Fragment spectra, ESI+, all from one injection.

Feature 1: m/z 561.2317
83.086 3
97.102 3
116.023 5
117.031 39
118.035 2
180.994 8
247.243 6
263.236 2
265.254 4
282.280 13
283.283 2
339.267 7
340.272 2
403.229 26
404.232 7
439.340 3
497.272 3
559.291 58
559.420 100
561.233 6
Ion C28H42NaO6S2+, likely [M+Na]+ of C28H42O6S2; structure open. Much of the strong signal is not assigned to this ion. Observed at 1862 s.

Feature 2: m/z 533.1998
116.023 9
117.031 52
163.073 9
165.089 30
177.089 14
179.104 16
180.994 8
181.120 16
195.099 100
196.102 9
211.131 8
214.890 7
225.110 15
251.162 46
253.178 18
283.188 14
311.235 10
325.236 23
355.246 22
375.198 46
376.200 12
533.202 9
Ion C26H38NaO6S2+, likely [M+Na]+ of C26H38O6S2; structure open. This scan alone may not settle the call. (p = 0.70). Observed at 1779 s.
Peak formulas, by exact mass: m/z 533.202 precursor; m/z 311.235 C20H32NaO+; m/z 283.188 C14H28NaO4+; m/z 253.178 C13H26NaO3+; m/z 251.162 C13H24NaO3+; m/z 225.110 C10H18NaO4+; m/z 211.131 C10H20NaO3+; m/z 195.099 C9H16NaO3+; m/z 181.120 C9H18NaO2+; m/z 180.994 C6H6NaO3S+; m/z 179.104 C9H16NaO2+; m/z 177.089 C9H14NaO2+; m/z 165.089 C8H14NaO2+; m/z 163.073 C8H12NaO2+; m/z 117.031 C6H6NaO+

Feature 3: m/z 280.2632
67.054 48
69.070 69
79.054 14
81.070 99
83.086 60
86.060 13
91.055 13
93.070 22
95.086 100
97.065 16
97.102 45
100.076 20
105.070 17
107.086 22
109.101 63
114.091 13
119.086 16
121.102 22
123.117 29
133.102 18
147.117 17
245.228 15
Tentatively the lipid FA 18:2 amide (C18H33NO, [M+H]+). (p = 0.66). Observed at 1699 s.
Peak formulas, by exact mass: m/z 245.228 C18H29+ loss of H2O + NH3; m/z 147.117 C11H15+; m/z 133.102 C10H13+; m/z 123.117 C9H15+; m/z 121.102 C9H13+; m/z 119.086 C9H11+; m/z 114.091 C6H12NO+; m/z 109.101 C8H13+; m/z 107.086 C8H11+; m/z 105.070 C8H9+; m/z 100.076 C5H10NO+; m/z 97.102 C7H13+; m/z 97.065 C6H9O+; m/z 95.086 C7H11+; m/z 93.070 C7H9+; m/z 91.055 C7H7+; m/z 86.060 C4H8NO+; m/z 83.086 C6H11+; m/z 81.070 C6H9+; m/z 79.054 C6H7+; m/z 69.070 C5H9+; m/z 67.054 C5H7+

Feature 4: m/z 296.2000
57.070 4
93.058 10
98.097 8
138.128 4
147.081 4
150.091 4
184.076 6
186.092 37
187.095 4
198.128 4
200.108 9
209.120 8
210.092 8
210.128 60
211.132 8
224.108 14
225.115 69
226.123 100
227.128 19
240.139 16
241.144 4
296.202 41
Ion formula probably C20H26NO+. (p = 0.79). Observed at 1824 s.
Peak formulas, by exact mass: m/z 296.202 precursor; m/z 240.139 C16H18NO+ loss of C4H8; m/z 226.123 C15H16NO+ loss of C5H10; m/z 225.115 C15H15NO+•; m/z 224.108 C15H14NO+ loss of C5H12; m/z 210.128 C15H16N+ loss of C5H10O; m/z 210.092 C14H12NO+ loss of C6H14; m/z 200.108 C13H14NO+ loss of C7H12; m/z 186.092 C12H12NO+; m/z 184.076 C12H10NO+; m/z 138.128 C9H16N+; m/z 98.097 C6H12N+; m/z 93.058 C6H7N+•; m/z 57.070 C4H9+

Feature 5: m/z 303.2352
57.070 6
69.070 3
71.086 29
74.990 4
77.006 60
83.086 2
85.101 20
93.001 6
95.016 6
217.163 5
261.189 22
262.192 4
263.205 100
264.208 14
Losses from the precursor: C3H6 to 261.189. Tentative formulas, best first: C17H35O2S+ 0.66. Top candidate: [M+H]+ of C17H34O2S. If C17H35O2S+: fragments: 263.205 C14H31O2S+, 261.189 C14H29O2S+, 217.163 C12H25OS+, 95.016 C2H7O2S+, 93.001 C2H5O2S+, 85.101 C6H13+, 77.006 C2H5OS+, 74.990 C2H3OS+, 71.086 C5H11+, 57.070 C4H9+. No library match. Observed at 1714 s.

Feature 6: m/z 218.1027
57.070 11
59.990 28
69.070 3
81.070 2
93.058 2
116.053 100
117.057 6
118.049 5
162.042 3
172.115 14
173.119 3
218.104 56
Ion C10H20NS2+, likely [M+H]+ of C10H19NS2; structure open. (p = 0.76). Observed at 1819 s.
Peak formulas, by exact mass: m/z 218.104 precursor; m/z 172.115 C9H18NS+ loss of CH2S; m/z 116.053 C5H10NS+; m/z 59.990 CH2NS+; m/z 57.070 C4H9+

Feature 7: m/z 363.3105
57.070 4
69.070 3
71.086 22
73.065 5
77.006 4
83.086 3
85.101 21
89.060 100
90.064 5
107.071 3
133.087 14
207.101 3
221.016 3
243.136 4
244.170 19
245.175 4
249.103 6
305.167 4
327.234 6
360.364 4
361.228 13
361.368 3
Tentatively 3,6,9,12-Tetraoxatetracosan-1-ol, CCCCCCCCCCCCOCCOCCOCCOCCO or a related isomer (C20H42O5, [M+H]+). Class: Organooxygen compounds. (p = 0.65). Observed at 1631 s.
Structure candidates for C20H42O5 [M+H]+, most likely first: 0.22 3,6,9,12-Tetraoxatetracosan-1-ol, CCCCCCCCCCCCOCCOCCOCCOCCO; 0.07 2-[2-[2-[2-(4-methylundecoxy)ethoxy]ethoxy]ethoxy]ethanol, CCCCCCCC(C)CCCOCCOCCOCCOCCO; 0.71 not listed
Peak formulas, by exact mass: m/z 85.101 C6H13+; m/z 73.065 C4H9O+; m/z 71.086 C5H11+; m/z 57.070 C4H9+

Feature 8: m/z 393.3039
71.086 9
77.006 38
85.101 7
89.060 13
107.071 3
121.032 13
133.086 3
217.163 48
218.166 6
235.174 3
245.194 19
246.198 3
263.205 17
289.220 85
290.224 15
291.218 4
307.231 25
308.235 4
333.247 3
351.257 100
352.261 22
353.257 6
Losses from the precursor: C3H6 to 351.257. Small ions: 89.060 C4H9O2+, 85.101 C6H13+, 71.086 C5H11+. Tentative formulas, best first: C21H45O4S+ 0.15. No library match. Observed at 1628 s.

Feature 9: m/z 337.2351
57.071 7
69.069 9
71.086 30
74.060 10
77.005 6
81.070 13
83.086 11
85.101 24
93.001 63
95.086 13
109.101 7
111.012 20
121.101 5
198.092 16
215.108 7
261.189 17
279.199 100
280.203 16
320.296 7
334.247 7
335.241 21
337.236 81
The ion is C18H34NaO4+. This scan alone may not settle the call. Much of the strong signal is not assigned to this ion. Observed at 1792 s.

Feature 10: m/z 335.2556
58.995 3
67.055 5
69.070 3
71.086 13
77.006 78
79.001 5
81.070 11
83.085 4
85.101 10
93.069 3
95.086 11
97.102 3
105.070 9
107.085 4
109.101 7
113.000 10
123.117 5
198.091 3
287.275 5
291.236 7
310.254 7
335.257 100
Small ions: 123.117 C9H15+, 109.101 C8H13+, 107.085 C8H11+, 105.070 C8H9+, 95.086 C7H11+, 85.101 C6H13+, 81.070 C6H9+, 71.086 C5H11+, 67.055 C5H7+. No formula scored well. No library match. Observed at 1843 s.

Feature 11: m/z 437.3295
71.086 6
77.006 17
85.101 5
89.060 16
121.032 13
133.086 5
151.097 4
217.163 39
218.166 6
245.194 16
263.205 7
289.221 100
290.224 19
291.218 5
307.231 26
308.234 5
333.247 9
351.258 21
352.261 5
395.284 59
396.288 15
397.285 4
Ion formula probably C23H49O5S+. This ion alone may not settle the call. (p = 0.70). Observed at 1601 s.
Peak formulas, by exact mass: m/z 395.284 C20H43O5S+ loss of C3H6; m/z 351.258 C18H39O4S+ loss of C5H10O; m/z 333.247 C18H37O3S+; m/z 307.231 C16H35O3S+; m/z 291.218 C15H31O5+; m/z 289.221 C16H33O2S+; m/z 263.205 C14H31O2S+; m/z 245.194 C14H29OS+; m/z 217.163 C12H25OS+; m/z 121.032 C4H9O2S+; m/z 85.101 C6H13+; m/z 77.006 C2H5OS+; m/z 71.086 C5H11+

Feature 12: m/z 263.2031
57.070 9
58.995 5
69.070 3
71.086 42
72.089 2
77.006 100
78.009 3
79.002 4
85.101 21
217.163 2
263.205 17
Small ions: 85.101 C6H13+, 71.086 C5H11+, 57.070 C4H9+. Tentative formulas, best first: C14H31O2S+ 0.10. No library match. Observed at 1691 s.

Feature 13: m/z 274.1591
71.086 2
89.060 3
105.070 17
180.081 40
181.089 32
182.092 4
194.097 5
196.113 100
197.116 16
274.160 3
Tentatively N-phenyl-2-(1-phenylethyl)aniline, CC(c1ccccc1)c1ccccc1Nc1ccccc1 (C20H19N, [M+H]+). Class: Benzene and substituted derivatives. (p = 0.68). Observed at 1639 s.
Structure candidates for C20H19N [M+H]+, most likely first: 0.68 N-phenyl-2-(1-phenylethyl)aniline, CC(c1ccccc1)c1ccccc1Nc1ccccc1; 0.32 not listed
Peak formulas, by exact mass: m/z 274.160 precursor; m/z 196.113 C14H14N+ loss of C6H6; m/z 194.097 C14H12N+ loss of C6H8; m/z 181.089 C13H11N+•; m/z 180.081 C13H10N+ loss of C7H10; m/z 105.070 C8H9+

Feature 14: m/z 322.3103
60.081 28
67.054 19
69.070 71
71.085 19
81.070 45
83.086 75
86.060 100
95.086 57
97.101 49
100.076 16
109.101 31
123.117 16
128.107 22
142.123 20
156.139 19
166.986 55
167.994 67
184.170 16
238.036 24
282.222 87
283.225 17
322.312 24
Tentatively N-propan-2-yloctadeca-9,12-dienamide, CCCCCC=CCC=CCCCCCCCC(=O)NC(C)C or a related isomer (C21H39NO, [M+H]+). Class: Fatty Acyls. (p = 0.51). Observed at 1843 s.
Structure candidates for C21H39NO [M+H]+, most likely first: 0.29 N-propan-2-yloctadeca-9,12-dienamide, CCCCCC=CCC=CCCCCCCCC(=O)NC(C)C; 0.04 N-propyloctadeca-9,12-dienamide, CCCCCC=CCC=CCCCCCCCC(=O)NCCC; 0.67 not listed
Peak formulas, by exact mass: m/z 322.312 precursor; m/z 184.170 C11H22NO+; m/z 156.139 C9H18NO+; m/z 142.123 C8H16NO+; m/z 128.107 C7H14NO+; m/z 123.117 C9H15+; m/z 109.101 C8H13+; m/z 100.076 C5H10NO+; m/z 97.101 C7H13+; m/z 95.086 C7H11+; m/z 86.060 C4H8NO+; m/z 83.086 C6H11+; m/z 81.070 C6H9+; m/z 71.085 C5H11+; m/z 69.070 C5H9+; m/z 67.054 C5H7+; m/z 60.081 C3H10N+

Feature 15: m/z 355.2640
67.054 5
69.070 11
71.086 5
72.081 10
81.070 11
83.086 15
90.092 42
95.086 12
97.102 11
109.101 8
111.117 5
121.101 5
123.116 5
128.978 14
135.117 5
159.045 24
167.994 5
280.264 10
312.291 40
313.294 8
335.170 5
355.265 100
Small ions: 135.117 C10H15+, 123.116 C9H15+, 121.101 C9H13+, 111.117 C8H15+, 109.101 C8H13+, 97.102 C7H13+, 95.086 C7H11+, 90.092 C4H12NO+, 83.086 C6H11+, 81.070 C6H9+, 72.081 C4H10N+, 71.086 C5H11+, 69.070 C5H9+, 67.054 C5H7+. No formula scored well. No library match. Observed at 1884 s.

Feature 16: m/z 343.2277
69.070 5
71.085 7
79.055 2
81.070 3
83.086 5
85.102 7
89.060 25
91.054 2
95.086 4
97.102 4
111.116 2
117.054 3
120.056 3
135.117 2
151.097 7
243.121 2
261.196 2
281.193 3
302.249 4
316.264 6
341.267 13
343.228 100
Small ions: 135.117 C10H15+, 117.054 C5H9O3+, 111.116 C8H15+, 97.102 C7H13+, 95.086 C7H11+, 91.054 C7H7+, 89.060 C4H9O2+, 85.102 C6H13+, 83.086 C6H11+, 81.070 C6H9+, 79.055 C6H7+, 71.085 C5H11+, 69.070 C5H9+. Possible markers: 89.060 (polyethylene glycol unit). No formula scored well. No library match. Observed at 1786 s.

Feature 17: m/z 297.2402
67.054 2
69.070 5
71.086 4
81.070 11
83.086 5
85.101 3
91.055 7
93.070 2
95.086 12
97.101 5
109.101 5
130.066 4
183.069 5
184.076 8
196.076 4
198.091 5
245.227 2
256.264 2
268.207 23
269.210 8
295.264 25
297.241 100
Small ions: 97.101 C7H13+, 95.086 C7H11+, 93.070 C7H9+, 91.055 C7H7+, 85.101 C6H13+, 83.086 C6H11+, 81.070 C6H9+, 71.086 C5H11+, 69.070 C5H9+, 67.054 C5H7+. Possible markers: 91.055 (benzyl or tropylium). No formula scored well. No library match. Observed at 1642 s.

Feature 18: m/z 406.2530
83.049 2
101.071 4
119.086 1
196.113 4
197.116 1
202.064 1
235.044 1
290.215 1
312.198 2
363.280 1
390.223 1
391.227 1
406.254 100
[M+H]+ of C30H31N; probably diAMS, CC(C)(c1ccccc1)c1ccc(Nc2ccc(C(C)(C)c3ccccc3)cc2)cc1 or a near isomer. Observed at 1873 s.

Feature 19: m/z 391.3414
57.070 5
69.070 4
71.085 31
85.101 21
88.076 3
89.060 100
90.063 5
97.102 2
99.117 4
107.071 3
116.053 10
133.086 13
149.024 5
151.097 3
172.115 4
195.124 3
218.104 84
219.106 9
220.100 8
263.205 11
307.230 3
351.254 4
Ion C22H47O5+, likely [M+H]+ of C22H46O5; structure open. This scan alone may not settle the call. (p = 0.81). Observed at 1827 s.
Structure candidates for C22H46O5 [M+H]+, most likely first: 0.31 2-[2-[2-(2-tetradecoxyethoxy)ethoxy]ethoxy]ethanol, CCCCCCCCCCCCCCOCCOCCOCCOCCO; 0.12 2-[2-(2-methoxy-3-tetradecoxypropoxy)ethoxy]ethanol, CCCCCCCCCCCCCCOCC(COCCOCCO)OC; 0.04 2-[2-[2-(2-tetradecan-6-yloxyethoxy)ethoxy]ethoxy]ethanol, CCCCCCCCC(CCCCC)OCCOCCOCCOCCO; 0.03 2-[2-[2-(2-tetradecan-7-yloxyethoxy)ethoxy]ethoxy]ethanol, CCCCCCCC(CCCCCC)OCCOCCOCCOCCO; 0.50 not listed
Peak formulas, by exact mass: m/z 85.101 C6H13+; m/z 71.085 C5H11+; m/z 57.070 C4H9+

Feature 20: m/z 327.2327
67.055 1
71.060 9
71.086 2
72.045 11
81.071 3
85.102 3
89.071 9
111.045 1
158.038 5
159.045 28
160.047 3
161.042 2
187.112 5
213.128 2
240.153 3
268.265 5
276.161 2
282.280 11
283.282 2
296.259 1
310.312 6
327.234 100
Ion formula probably C17H36NaO2S+. Observed at 1630 s.

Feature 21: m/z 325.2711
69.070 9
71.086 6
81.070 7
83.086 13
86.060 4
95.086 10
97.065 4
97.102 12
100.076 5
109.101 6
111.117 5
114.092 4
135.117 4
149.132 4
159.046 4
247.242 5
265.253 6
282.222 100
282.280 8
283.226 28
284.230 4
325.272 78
Ion formula probably C18H38NaO3+. Observed at 1834 s.

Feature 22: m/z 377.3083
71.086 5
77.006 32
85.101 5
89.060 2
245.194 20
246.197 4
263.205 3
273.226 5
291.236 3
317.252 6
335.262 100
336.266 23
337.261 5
Losses from the precursor: C3H6 to 335.262. Tentative formulas, best first: C21H45O3S+ 0.76. Top candidate: [M+H]+ of C21H44O3S. If C21H45O3S+: peaks explained: 335.262 C18H39O3S+, 317.252 C18H37O2S+, 273.226 C16H33OS+, 245.194 C14H29OS+, 85.101 C6H13+, 77.006 C2H5OS+, 71.086 C5H11+. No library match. Observed at 1853 s.

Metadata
MS platform: maXis
Preparation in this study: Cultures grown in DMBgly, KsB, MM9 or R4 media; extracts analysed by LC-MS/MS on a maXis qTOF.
Medium: DMBgly
Run type: medium control
Study: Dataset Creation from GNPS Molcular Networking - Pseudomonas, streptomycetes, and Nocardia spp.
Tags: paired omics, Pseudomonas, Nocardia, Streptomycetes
